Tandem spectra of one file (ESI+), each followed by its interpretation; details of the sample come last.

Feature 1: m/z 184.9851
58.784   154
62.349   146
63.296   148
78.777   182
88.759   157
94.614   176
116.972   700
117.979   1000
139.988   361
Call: Reads as inorganic or metal-containing ion. This scan alone may not settle the call. Estimated probability 0.78. The spectrum may be mixed. Elutes at 10.0 min. Collision energy 50.

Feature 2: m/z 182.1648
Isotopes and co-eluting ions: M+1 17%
57.324   245
58.487   244
68.513   222
111.091   404 C6H11N2+ (loss of C4H9N)
111.570   243
139.123   1000 C8H15N2+ (loss of C2H5N)
Call: Composition C10H20N3+; not identified further. Estimated probability 1.00. Elutes at 10.0 min. Collision energy 50.

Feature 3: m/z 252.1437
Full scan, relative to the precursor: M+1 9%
72.982   95
73.028   112 C3H5O2+
104.107   1000 C5H14NO+
115.881   84
132.102   163 C6H14NO2+
252.144   194 precursor
Call: Best ion formula, uncertain: C10H22NO6+. Estimated probability 0.83. Elutes at 10.0 min. Collision energy 50.

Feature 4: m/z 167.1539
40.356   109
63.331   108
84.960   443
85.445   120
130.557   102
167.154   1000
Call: Best ion formula, uncertain: C10H19N2+. This scan alone may not settle the call. The spectrum may be mixed. Elutes at 10.0 min. Collision energy 50.

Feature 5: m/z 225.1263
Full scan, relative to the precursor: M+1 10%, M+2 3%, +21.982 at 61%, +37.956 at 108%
52.118   91
56.245   83
58.065   1000 C3H8N+
58.794   80
59.640   82
71.736   87
168.068   743 C5H14NO3S+ (loss of C3H7N)
225.127   698 precursor
Call: Composition C8H21N2O3S+; not identified further. Estimated probability 0.99. Elutes at 10.0 min. Collision energy 50.
Chance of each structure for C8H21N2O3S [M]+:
- 30% 3-aminopropyl-dimethyl-(3-sulfopropyl)azanium, C[N+](C)(CCCN)CCCS(=O)(=O)O
- 70% not listed

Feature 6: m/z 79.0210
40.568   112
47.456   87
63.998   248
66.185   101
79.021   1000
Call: Composition C2H7OS+; not identified further. This scan alone may not settle the call. Elutes at 10.1 min. Collision energy 50.

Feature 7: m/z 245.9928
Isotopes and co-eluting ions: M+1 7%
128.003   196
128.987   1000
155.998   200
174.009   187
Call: Reads as inorganic or metal-containing ion. This scan alone may not settle the call. Estimated probability 0.78. Elutes at 10.0 min. Collision energy 50.

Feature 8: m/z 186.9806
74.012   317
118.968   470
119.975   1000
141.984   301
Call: Reads as inorganic or metal-containing ion. Estimated probability 0.65. The spectrum may be mixed. Elutes at 10.0 min. Collision energy 50.

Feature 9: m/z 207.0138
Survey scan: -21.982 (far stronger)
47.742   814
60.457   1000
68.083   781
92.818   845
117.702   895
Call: Best ion formula, uncertain: C5H9KN2NaO3+. This ion alone may not settle the call. Some main peaks are unassigned, so the spectrum may be mixed. Elutes at 10.0 min. Collision energy 50.

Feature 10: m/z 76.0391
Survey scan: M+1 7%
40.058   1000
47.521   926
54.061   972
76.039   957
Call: Best ion formula, uncertain: C2H6NO2+. This scan alone may not settle the call. Some main peaks are unassigned, so the spectrum may be mixed. Elutes at 10.0 min. Collision energy 50.

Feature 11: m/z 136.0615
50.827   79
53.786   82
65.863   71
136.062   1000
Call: Composition C5H6N5+; not identified further. This scan alone may not settle the call. Elutes at 10.0 min. Collision energy 50.

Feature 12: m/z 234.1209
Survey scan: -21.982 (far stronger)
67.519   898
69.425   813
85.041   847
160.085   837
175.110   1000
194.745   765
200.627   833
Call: Composition C10H17N3NaO2+; not identified further. This ion alone may not settle the call. Some main peaks are unassigned, so the spectrum may be mixed. Elutes at 10.0 min. Collision energy 50.

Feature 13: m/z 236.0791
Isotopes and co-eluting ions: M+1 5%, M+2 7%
149.011   1000 C5H6KN2O+ (loss of C4H9NO)
195.494   479
236.080   540 precursor
Call: Tentatively Hercynine, C[N+](C)(C)C(Cc1cnc[nH]1)C(=O)[O-] (C9H15N3O2, [M+K]+). Class: Carboxylic acids and derivatives. This ion alone may not settle the call. Estimated probability 0.65. Elutes at 10.0 min. Collision energy 50.

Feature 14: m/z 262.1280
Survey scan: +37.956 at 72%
85.028   1000 C4H5O2+
117.138   342
171.138   323 C10H19O2+ (loss of CHNO4)
238.867   349
Call: Best ion formula, uncertain: C11H20NO6+. Estimated probability 0.64. Elutes at 10.0 min. Collision energy 50.

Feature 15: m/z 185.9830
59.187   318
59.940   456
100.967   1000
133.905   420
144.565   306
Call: Reads as inorganic or metal-containing ion. This scan alone may not settle the call. Estimated probability 0.78. The spectrum may be mixed. Elutes at 10.0 min. Collision energy 50.

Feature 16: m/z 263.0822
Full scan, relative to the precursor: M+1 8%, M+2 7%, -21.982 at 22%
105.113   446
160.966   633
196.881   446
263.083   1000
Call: Composition C8H20KN2O3S+; not identified further. This ion alone may not settle the call. Elutes at 10.1 min. Collision energy 50.

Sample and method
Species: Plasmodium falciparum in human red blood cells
Acquired on: Thermo Orbitrap Exploris 240
This injection: health: infected; time: 8 h; material: red blood cells; dose: 41 µM; strain: PfD7-GFP; chromatography: HILIC; Atlantis Premier BEH Z-HILIC (100 x 2.1mm, 1.7um)
Dataset: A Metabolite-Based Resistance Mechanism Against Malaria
